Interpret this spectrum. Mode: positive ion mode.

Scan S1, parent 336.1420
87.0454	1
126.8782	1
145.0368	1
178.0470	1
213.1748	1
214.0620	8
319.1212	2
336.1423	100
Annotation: Ion formula probably C16H19N5NaO2+. A better scan would help confirm this. Confidence 0.73. tR 1.5 min.
Peak formulas, by exact mass: 87.0454 C4H7O2+ | 145.0368 C6H6N2NaO+ | 178.0470 C5H7N4NaO2+• | 336.1423 C16H19N5NaO2+ precursor

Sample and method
Sample origin: Homo sapiens
Instrument: Q Exactive
Preparation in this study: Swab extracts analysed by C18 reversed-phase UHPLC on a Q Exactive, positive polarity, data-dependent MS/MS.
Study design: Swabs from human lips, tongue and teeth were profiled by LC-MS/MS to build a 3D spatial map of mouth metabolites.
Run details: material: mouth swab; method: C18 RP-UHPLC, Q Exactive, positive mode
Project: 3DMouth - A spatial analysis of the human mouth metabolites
Tags: Human, Swab, Mouth, Teeth
Repository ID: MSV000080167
